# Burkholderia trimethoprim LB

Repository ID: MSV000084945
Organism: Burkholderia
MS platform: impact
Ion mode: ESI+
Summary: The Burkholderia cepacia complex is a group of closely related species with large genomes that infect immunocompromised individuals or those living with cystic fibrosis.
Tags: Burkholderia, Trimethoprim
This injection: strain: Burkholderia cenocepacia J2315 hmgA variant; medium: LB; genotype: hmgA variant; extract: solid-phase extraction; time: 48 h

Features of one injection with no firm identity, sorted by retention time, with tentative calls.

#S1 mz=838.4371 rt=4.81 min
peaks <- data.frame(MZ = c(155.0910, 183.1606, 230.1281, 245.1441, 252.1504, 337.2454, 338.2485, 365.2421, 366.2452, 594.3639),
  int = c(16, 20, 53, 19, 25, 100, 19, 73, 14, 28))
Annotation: Likely formula C41H59N9O10 ([M+H]+, ion C41H60N9O10+). A better scan would help confirm this.
Candidates for C41H59N9O10 [M+H]+, with the chance of each: CCC(C)C(NC(=O)C1CCCN1C(=O)CNC(=O)C1CCCN1C(=O)C(Cc1ccccc1)NC(=O)C1CCCN1)C(=O)N1CCCC1C(=O)NC(CC(N)=O)C(=O)O 0.37; CC(C)CC(NC(=O)C1CCCN1C(=O)CNC(=O)C1CCCN1C(=O)C(Cc1ccccc1)NC(=O)C1CCCN1)C(=O)N1CCCC1C(=O)NC(CC(N)=O)C(=O)O (in silico) 0.03; something else 0.60
Assigned peaks: 230.1281 C13H16N3O+

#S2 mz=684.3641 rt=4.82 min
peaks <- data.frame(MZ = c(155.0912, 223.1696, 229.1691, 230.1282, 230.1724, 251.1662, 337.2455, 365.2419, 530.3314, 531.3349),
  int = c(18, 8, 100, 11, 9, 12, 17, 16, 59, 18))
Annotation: Ion formula probably C34H50N7O8+. A better scan would help confirm this.
Assigned peaks: 223.1696 C14H23O2+; 230.1282 C13H16N3O+

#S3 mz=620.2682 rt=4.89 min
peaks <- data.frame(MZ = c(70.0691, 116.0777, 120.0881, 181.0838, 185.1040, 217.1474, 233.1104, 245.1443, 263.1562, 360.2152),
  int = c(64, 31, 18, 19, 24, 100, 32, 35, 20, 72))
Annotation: Likely formula C29H41N5O8S ([M+H]+, ion C29H42N5O8S+). A better scan would help confirm this.
Candidates for C29H41N5O8S [M+H]+, with the chance of each: CSCCC(NC(=O)C(N)CCC(=O)O)C(=O)N1CCCC1C(=O)NC(Cc1ccccc1)C(=O)N1CCCC1C(=O)O (in silico) 0.16; something else 0.84
Assigned peaks: 185.1040 C7H13N4O2+; 217.1474 C9H21N4S+; 233.1104 C13H17N2S+

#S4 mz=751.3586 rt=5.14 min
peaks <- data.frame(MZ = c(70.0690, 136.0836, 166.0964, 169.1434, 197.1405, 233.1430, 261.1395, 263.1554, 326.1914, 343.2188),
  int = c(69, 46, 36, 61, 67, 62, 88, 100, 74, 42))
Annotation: Ion formula probably C38H51N6O10+. A better scan would help confirm this.
Candidates for C38H50N6O10 [M+H]+, with the chance of each: CC(C)C(NC(=O)C1CCCN1C(=O)C(N)Cc1ccc(O)cc1)C(=O)NC(CCC(=O)O)C(=O)N1CCCC1C(=O)NC(Cc1ccccc1)C(=O)O 0.44; something else 0.56
Assigned peaks: 166.0964 C8H12N3O+; 169.1434 C8H17N4+; 197.1405 C9H17N4O+; 261.1395 C18H17N2+; 263.1554 C18H19N2+

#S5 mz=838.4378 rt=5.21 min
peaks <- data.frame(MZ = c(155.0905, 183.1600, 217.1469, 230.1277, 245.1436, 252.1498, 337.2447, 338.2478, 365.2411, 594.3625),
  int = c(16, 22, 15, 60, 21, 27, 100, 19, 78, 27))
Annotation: Ion formula probably C41H60N9O10+. A better scan would help confirm this.
Candidates for C41H59N9O10 [M+H]+, with the chance of each: CCC(C)C(NC(=O)C1CCCN1C(=O)CNC(=O)C1CCCN1C(=O)C(Cc1ccccc1)NC(=O)C1CCCN1)C(=O)N1CCCC1C(=O)NC(CC(N)=O)C(=O)O 0.23; something else 0.77
Assigned peaks: 230.1277 C13H16N3O+; 252.1498 C16H18N3+

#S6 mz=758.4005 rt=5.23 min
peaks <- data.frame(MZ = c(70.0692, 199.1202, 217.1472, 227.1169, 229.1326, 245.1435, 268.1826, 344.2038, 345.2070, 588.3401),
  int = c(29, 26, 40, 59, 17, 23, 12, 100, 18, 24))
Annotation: Ion formula probably C37H56N7O10+. A better scan would help confirm this.
Candidates for C37H55N7O10 [M+H]+, with the chance of each: CC(NC(=O)C(N)C(C)C)C(=O)N1CCCC1C(=O)NC(Cc1ccccc1)C(=O)N1CCCC1C(=O)NC(CCC(=O)O)C(=O)NC(C(=O)O)C(C)C (in silico) 0.12; something else 0.88
Assigned peaks: 227.1169 C14H15N2O+; 229.1326 C14H17N2O+

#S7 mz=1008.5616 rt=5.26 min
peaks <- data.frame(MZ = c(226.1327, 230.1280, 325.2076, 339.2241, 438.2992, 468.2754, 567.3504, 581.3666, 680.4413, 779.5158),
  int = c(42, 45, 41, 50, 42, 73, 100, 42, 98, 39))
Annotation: Ion formula probably C46H78N11O14+. A better scan would help confirm this.
Candidates for C46H77N11O14 [M+H]+, with the chance of each: CCC(C)C(NC(=O)C(CCC(=O)O)NC(=O)C(CC(C)C)NC(=O)C(CCC(N)=O)NC(=O)C1CCCN1C(=O)C(N)C(C)C)C(=O)NC(C(=O)N1CCCC1C(=O)NC(CC(N)=O)C(=O)O)C(C)C 0.12; something else 0.88
Assigned peaks: 226.1327 C14H16N3+; 230.1280 C13H16N3O+

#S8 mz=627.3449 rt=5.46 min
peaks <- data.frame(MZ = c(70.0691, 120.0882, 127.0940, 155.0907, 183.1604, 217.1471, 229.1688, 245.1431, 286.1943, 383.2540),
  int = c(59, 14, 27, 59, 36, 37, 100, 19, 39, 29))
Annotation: Ion formula probably C32H47N6O7+. A better scan would help confirm this.
Candidates for C32H46N6O7 [M+H]+, with the chance of each: Isoleucine, L-prolyl-phenylalanyl-prolylglycyl-prolyl-, CCC(C)C(NC(=O)C1CCCN1C(=O)CNC(=O)C1CCCN1C(=O)C(Cc1ccccc1)NC(=O)C1CCCN1)C(=O)O 0.35; something else 0.65

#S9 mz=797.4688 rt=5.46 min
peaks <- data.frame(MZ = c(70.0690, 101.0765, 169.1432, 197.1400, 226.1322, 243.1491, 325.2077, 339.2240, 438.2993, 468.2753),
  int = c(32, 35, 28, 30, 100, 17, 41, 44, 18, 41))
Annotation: Ion formula probably C37H65N8O11+. A better scan would help confirm this.
Assigned peaks: 169.1432 C8H17N4+; 197.1400 C9H17N4O+; 226.1322 C14H16N3+; 243.1491 C15H19N2O+

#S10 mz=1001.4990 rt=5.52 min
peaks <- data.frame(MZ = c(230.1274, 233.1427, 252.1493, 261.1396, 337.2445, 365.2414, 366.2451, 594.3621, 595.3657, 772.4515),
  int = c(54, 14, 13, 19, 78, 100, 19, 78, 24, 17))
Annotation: Ion formula probably C50H69N10O12+. A better scan would help confirm this.
Candidates for C50H68N10O12 [M+H]+, with the chance of each: CCC(C)C(NC(=O)C1CCCN1C(=O)CNC(=O)C1CCCN1C(=O)C(Cc1ccccc1)NC(=O)C1CCCN1C(=O)C(N)Cc1ccc(O)cc1)C(=O)N1CCCC1C(=O)NC(CC(N)=O)C(=O)O 0.21; something else 0.79
Assigned peaks: 230.1274 C13H16N3O+; 252.1493 C16H18N3+

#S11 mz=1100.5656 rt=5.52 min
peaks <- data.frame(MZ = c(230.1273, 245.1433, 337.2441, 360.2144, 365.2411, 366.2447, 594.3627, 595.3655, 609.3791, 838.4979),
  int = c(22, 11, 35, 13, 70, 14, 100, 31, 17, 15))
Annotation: The ion is C55H78N11O13+. Class: Carboxylic acids and derivatives. A better scan would help confirm this.

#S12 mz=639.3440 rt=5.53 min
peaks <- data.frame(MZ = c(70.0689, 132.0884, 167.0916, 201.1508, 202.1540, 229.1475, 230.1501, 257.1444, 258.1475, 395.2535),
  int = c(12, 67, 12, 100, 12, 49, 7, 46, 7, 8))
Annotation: Ion formula probably C33H47N6O7+. A better scan would help confirm this.
Assigned peaks: 257.1444 C7H21N4O6+

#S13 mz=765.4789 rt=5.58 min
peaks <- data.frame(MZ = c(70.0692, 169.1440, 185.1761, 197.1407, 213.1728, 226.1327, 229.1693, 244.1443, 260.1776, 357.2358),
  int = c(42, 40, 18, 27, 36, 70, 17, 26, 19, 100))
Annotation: Ion formula probably C37H65N8O9+. A better scan would help confirm this.
Assigned peaks: 169.1440 C8H17N4+; 185.1761 C9H21N4+; 226.1327 C14H16N3+; 244.1443 C14H18N3O+

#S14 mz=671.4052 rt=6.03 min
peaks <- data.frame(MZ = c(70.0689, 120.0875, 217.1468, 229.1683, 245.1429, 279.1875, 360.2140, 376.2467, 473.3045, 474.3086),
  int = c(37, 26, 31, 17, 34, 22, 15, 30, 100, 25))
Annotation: Likely formula C35H54N6O7 ([M+H]+, ion C35H55N6O7+). A better scan would help confirm this.
Candidates for C35H54N6O7 [M+H]+, with the chance of each: CC(C)CC(NC(=O)C(Cc1ccccc1)NC(=O)C1CCCN1C(=O)C1CCCN1C(=O)C(NC(=O)C(N)C(C)C)C(C)C)C(=O)O 0.23; CCC(C)C(NC(=O)C(Cc1ccccc1)NC(=O)C1CCCN1C(=O)C1CCCN1C(=O)C(NC(=O)C(N)C(C)C)C(C)C)C(=O)O (in silico) 0.05; something else 0.72
Assigned peaks: 279.1875 C19H23N2+

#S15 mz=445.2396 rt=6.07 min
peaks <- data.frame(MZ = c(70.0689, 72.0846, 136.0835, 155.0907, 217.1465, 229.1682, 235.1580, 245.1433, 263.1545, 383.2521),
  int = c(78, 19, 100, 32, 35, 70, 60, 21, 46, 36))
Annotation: Ion formula probably C18H33N6O7+. The call may need more than this one scan.

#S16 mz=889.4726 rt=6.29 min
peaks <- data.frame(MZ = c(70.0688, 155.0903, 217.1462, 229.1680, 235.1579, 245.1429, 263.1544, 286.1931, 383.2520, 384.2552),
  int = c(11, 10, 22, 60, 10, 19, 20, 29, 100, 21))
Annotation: Ion formula probably C46H65N8O10+. A better scan would help confirm this.
Candidates for C46H64N8O10 [M+H]+, with the chance of each: CCC(C)C(NC(=O)C1CCCN1C(=O)CNC(=O)C1CCCN1C(=O)C(Cc1ccccc1)NC(=O)C1CCCN1C(=O)C(Cc1ccc(O)cc1)NC(=O)C(N)C(C)C)C(=O)O 0.24; something else 0.76
Assigned peaks: 263.1544 C18H19N2+

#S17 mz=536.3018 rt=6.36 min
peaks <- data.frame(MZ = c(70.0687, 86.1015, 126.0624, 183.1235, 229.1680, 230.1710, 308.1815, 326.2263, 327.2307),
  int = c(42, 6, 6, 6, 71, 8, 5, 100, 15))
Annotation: Likely formula C26H41N5O7 ([M+H]+, ion C26H42N5O7+). A better scan would help confirm this.
Assigned peaks: 183.1235 C8H15N4O+; 308.1815 C12H26N3O6+; 326.2263 C13H32N3O6+

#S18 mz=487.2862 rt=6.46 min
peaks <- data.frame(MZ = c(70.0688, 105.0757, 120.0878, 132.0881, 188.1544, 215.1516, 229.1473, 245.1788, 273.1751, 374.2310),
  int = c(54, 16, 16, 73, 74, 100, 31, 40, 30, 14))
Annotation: Ion formula probably C26H39N4O5+. A better scan would help confirm this.
Assigned peaks: 374.2310 C22H32NO4+

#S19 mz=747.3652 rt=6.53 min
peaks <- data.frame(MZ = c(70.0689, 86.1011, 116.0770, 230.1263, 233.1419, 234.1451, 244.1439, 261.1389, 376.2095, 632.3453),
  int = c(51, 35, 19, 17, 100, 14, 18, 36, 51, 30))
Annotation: Ion formula probably C39H51N6O9+. A better scan would help confirm this.
Assigned peaks: 244.1439 C14H18N3O+; 261.1389 C18H17N2+; 632.3453 C35H46N5O6+

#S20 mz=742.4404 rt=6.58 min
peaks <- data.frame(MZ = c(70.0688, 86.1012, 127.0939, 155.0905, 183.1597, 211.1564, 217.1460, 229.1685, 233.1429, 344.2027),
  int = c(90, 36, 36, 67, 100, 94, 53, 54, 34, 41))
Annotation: Ion formula probably C39H60N5O9+. A better scan would help confirm this.

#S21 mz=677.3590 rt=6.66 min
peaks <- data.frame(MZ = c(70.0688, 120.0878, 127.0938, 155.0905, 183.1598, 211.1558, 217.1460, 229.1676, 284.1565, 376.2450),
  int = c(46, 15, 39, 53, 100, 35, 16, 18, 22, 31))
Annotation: Likely formula C36H48N6O7 ([M+H]+, ion C36H49N6O7+). Class: Polypeptides. A better scan would help confirm this.
Candidates for C36H48N6O7 [M+H]+, with the chance of each: CC(C)CC(NC(=O)C1CCCN1C(=O)C(Cc1ccccc1)NC(=O)C1CCCN1C(=O)CN)C(=O)NC(Cc1ccccc1)C(=O)O (in silico) 0.08; CCC(C)C(NC(=O)C1CCCN1C(=O)C(Cc1ccccc1)NC(=O)C1CCCN1C(=O)CN)C(=O)NC(Cc1ccccc1)C(=O)O (in silico) 0.03; something else 0.89
Assigned peaks: 211.1558 C10H19N4O+; 284.1565 C8H22N5O6+

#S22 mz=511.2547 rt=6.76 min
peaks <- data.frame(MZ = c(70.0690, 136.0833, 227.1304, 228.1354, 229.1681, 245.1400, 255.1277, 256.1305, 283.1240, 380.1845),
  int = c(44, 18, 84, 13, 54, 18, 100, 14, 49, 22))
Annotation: Likely formula C27H34N4O6 ([M+H]+, ion C27H35N4O6+). A better scan would help confirm this.
Assigned peaks: 255.1277 C7H19N4O6+

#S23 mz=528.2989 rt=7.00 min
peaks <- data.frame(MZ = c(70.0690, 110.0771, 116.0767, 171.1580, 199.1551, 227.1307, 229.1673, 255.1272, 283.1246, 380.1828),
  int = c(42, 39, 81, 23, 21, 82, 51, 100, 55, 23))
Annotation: Ion formula probably C27H46NO7S+. The call may need more than this one scan.
Assigned peaks: 255.1272 C10H23O5S+

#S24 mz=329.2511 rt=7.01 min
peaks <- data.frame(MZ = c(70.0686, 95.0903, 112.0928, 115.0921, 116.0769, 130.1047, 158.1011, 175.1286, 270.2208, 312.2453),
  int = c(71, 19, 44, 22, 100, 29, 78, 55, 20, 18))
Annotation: Ion formula probably C16H33N4O3+. A better scan would help confirm this.

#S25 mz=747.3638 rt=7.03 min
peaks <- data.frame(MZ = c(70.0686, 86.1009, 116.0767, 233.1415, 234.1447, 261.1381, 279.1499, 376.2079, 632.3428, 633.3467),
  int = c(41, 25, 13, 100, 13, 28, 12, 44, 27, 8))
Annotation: Ion formula probably C39H51N6O9+. A better scan would help confirm this.
Assigned peaks: 261.1381 C18H17N2+; 279.1499 C18H19N2O+; 632.3428 C35H46N5O6+

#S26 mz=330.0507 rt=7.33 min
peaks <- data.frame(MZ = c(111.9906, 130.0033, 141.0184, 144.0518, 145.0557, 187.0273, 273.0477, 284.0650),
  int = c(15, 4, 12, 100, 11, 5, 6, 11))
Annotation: Ion formula probably C15H12N3O4S+. A better scan would help confirm this.

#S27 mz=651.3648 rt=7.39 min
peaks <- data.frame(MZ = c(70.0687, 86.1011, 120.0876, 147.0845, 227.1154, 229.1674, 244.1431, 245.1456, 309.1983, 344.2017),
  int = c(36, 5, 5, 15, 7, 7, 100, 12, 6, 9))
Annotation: Ion formula probably C31H51N6O9+. A better scan would help confirm this.
Assigned peaks: 244.1431 C14H18N3O+; 309.1983 C20H25N2O+

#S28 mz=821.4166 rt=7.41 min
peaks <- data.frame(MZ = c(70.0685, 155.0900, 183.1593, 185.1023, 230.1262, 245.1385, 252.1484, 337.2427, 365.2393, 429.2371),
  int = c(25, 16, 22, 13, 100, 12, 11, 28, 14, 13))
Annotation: Likely formula C41H56N8O10 ([M+H]+, ion C41H57N8O10+). A better scan would help confirm this.
Assigned peaks: 185.1023 C7H13N4O2+; 252.1484 C16H18N3+

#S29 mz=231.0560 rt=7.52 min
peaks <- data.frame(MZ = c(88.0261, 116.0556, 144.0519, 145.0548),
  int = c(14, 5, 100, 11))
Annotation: The ion is C12H11N2OS+. A better scan would help confirm this. Much of the strong signal is not assigned to this ion.

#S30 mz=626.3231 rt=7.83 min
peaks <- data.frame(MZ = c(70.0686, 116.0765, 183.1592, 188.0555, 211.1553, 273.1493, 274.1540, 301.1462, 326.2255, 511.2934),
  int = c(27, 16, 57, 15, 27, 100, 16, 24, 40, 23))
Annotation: Ion formula probably C31H44N7O7+. A better scan would help confirm this.
Assigned peaks: 211.1553 C10H19N4O+; 326.2255 C13H32N3O6+; 511.2934 C28H39N4O5+
